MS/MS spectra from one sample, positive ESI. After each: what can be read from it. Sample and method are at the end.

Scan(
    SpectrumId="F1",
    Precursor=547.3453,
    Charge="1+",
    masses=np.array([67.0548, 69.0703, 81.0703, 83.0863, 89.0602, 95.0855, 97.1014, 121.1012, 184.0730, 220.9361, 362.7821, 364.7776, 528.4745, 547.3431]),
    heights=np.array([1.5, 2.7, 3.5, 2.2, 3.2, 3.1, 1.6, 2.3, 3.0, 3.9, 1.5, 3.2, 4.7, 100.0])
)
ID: Fragments with one fitting formula: 121.1012 C9H13+, 97.1014 C7H13+, 95.0855 C7H11+, 89.0602 C4H9O2+, 83.0863 C6H11+, 81.0703 C6H9+, 69.0703 C5H9+, 67.0548 C5H7+. tR 2982 s.

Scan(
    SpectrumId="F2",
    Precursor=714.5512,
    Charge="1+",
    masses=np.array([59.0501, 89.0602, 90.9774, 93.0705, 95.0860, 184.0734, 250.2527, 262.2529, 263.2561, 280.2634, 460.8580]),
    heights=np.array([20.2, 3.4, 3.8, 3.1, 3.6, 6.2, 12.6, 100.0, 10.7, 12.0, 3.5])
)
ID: Probably HexCer 34:2;O3, C40H75NO9, as [M+H]+. tR 2982 s.
Peaks:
  280.2634 = C18H34NO+
  262.2529 = C18H32N+
  250.2527 = C17H32N+
  59.0501 = C3H7O+

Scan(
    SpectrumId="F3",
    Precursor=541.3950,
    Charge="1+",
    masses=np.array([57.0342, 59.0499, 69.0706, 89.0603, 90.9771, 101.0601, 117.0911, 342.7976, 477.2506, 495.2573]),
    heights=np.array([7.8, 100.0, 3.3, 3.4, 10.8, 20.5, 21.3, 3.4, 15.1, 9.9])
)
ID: Tentatively PPG (9), CC(O)COC(C)COC(C)COC(C)COC(C)COC(C)COC(C)COC(C)COC(C)CO (C27H56O10, [M+H]+). Class: Organooxygen compounds. tR 2983 s.
Ranked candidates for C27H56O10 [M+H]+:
  PPG (9), CC(O)COC(C)COC(C)COC(C)COC(C)COC(C)COC(C)COC(C)COC(C)CO 0.61
  none of these 0.39
Peaks:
  117.0911 = C6H13O2+
  101.0601 = C5H9O2+
  59.0499 = C3H7O+
  57.0342 = C3H5O+

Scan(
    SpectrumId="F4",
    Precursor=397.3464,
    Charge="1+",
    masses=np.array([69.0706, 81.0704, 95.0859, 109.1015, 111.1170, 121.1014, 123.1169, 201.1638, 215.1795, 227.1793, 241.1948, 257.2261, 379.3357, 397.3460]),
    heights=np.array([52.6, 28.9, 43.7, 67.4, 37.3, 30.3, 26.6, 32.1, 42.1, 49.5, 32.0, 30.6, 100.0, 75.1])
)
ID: The ion is C28H45O+. Class: Steroids and steroid derivatives. tR 2983 s.
Peaks:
  397.3460 = C28H45O+ (precursor)
  227.1793 = C17H23+
  215.1795 = C16H23+
  201.1638 = C15H21+
  123.1169 = C9H15+
  121.1014 = C9H13+
  111.1170 = C8H15+
  109.1015 = C8H13+
  95.0859 = C7H11+
  81.0704 = C6H9+
  69.0706 = C5H9+

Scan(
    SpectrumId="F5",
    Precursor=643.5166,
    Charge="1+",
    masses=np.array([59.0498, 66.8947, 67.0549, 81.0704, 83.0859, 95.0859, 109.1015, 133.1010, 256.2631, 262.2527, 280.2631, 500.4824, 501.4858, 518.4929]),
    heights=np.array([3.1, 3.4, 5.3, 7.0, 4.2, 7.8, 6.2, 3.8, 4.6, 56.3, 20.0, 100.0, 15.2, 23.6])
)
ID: Tentatively CCCCCCCCCC=CCCC=CC(O)C(COP(=O)(O)CCN)NC(=O)CCCCCCCCCCCCCCC or a related isomer (C36H71N2O5P, [M+H]+). tR 2984 s.

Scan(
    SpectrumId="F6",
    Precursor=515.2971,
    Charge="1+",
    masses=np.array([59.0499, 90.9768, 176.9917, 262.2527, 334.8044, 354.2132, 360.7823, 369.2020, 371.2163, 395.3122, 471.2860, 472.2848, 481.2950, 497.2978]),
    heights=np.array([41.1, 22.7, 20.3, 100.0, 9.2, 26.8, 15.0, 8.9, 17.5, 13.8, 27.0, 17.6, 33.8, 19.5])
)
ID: Fragments with one fitting formula: 59.0499 C3H7O+. tR 2984 s.

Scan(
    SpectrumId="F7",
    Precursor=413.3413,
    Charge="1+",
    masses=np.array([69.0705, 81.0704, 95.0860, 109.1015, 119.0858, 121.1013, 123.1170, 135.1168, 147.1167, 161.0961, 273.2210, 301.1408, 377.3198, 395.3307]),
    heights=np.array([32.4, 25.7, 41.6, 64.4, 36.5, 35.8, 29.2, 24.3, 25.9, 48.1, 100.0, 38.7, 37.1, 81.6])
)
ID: C28H45O2+; most likely C28H44O2 as [M+H]+. No structure assigned. tR 2984 s.
Ranked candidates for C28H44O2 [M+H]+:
  1alpha-hydroxyvitamin D2, C=C1C(=CC=C2CCCC3(C)C2CCC3C(C)C=CC(C)C(C)C)CC(O)CC1O 0.09
  25-hydroxyvitamin D2, C=C1CCC(O)CC1=CC=C1CCCC2(C)C1CCC2C(C)C=CC(C)C(C)(C)O 0.08
  CC1C(O)CCC2(C)C1CCC1(C)C3CCC4(C)CCC(C)(C)CC4C3=CC(=O)C12 0.05
  C=C1CC(=C)C(O)CC1=CC=C1CCCC2(C)C1CCC2C(C)CCCC(C)(C)O 0.04
  none of these 0.74
Peaks:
  395.3307 = C28H43O+ loss of H2O
  161.0961 = C11H13O+
  147.1167 = C11H15+
  135.1168 = C10H15+
  123.1170 = C9H15+
  121.1013 = C9H13+
  119.0858 = C9H11+
  109.1015 = C8H13+
  95.0860 = C7H11+
  81.0704 = C6H9+
  69.0705 = C5H9+

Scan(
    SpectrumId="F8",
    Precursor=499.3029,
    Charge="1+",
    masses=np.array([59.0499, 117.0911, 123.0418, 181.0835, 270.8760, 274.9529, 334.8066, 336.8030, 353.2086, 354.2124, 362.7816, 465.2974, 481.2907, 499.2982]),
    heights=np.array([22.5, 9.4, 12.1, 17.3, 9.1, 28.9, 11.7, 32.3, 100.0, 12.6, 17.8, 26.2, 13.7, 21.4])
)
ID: Tentative composition C28H44NaO6+. tR 2984 s.

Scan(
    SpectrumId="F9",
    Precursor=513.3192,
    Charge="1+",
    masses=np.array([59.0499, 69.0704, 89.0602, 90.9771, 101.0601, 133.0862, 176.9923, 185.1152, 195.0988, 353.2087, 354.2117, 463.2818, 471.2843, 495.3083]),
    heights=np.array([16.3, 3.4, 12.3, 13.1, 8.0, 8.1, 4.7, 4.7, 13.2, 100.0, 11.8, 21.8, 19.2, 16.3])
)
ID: C29H46NaO6+; most likely C29H46O6 as [M+Na]+. No structure assigned. tR 2984 s.
Peaks:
  495.3083 = C29H44NaO5+ loss of H2O
  353.2087 = C21H30NaO3+
  195.0988 = C9H16NaO3+
  185.1152 = C8H18NaO3+
  101.0601 = C5H9O2+
  59.0499 = C3H7O+

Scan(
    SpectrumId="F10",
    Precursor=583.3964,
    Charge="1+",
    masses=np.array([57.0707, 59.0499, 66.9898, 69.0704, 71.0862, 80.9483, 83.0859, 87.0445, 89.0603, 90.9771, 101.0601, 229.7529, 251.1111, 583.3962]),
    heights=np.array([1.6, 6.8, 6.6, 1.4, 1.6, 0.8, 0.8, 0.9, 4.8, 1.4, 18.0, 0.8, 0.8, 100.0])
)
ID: Fragments with one fitting formula: 101.0601 C5H9O2+, 89.0603 C4H9O2+, 87.0445 C4H7O2+, 71.0862 C5H11+, 69.0704 C5H9+, 59.0499 C3H7O+. tR 2985 s.

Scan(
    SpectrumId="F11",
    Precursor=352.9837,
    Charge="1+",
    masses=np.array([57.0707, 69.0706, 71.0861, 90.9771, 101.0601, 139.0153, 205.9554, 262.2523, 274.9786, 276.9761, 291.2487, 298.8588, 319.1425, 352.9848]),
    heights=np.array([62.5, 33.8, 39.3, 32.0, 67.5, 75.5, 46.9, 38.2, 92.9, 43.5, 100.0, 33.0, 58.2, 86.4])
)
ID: Fragments with one fitting formula: 101.0601 C5H9O2+, 71.0861 C5H11+, 69.0706 C5H9+. tR 2985 s.

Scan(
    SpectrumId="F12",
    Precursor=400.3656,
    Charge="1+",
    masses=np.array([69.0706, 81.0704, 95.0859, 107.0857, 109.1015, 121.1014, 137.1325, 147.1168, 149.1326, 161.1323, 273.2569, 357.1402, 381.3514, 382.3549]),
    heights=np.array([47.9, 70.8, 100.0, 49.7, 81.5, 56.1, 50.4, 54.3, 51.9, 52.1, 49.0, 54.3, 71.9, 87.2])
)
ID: Fragments with one fitting formula: 149.1326 C11H17+, 147.1168 C11H15+, 137.1325 C10H17+, 121.1014 C9H13+, 109.1015 C8H13+, 107.0857 C8H11+, 95.0859 C7H11+, 81.0704 C6H9+, 69.0706 C5H9+. tR 2985 s.

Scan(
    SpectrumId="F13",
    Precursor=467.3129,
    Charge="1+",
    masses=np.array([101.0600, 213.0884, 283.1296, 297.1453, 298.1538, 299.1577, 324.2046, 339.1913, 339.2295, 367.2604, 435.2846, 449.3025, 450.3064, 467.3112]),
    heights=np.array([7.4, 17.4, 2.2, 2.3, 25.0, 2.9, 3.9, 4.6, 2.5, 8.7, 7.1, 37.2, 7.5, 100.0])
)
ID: Fragments with one fitting formula: 101.0600 C5H9O2+. Formula candidates: C25H43N2O6+, score 0.42. tR 2985 s.

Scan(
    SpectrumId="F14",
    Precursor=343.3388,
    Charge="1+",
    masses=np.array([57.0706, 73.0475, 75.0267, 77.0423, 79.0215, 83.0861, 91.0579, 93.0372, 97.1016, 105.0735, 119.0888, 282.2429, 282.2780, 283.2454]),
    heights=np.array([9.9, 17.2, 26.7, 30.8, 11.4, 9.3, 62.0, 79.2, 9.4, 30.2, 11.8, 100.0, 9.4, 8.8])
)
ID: Fragments with one fitting formula: 97.1016 C7H13+, 83.0861 C6H11+. tR 2986 s.

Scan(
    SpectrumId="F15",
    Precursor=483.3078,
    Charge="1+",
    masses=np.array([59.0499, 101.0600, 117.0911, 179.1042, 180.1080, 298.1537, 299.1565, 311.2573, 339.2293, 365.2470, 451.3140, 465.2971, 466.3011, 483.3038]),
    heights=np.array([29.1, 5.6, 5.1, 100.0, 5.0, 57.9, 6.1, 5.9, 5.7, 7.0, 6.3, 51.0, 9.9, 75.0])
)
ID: Fragments with one fitting formula: 117.0911 C6H13O2+, 101.0600 C5H9O2+. tR 2987 s.

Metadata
Organism or sample type: Bathymodiolus puteoserpentis
MS platform: Q Exactive
Preparation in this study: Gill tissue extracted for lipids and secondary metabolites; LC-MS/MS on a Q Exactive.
Material: gill tissue
Study: Bathymodiolus comp
Keywords: metabolomics
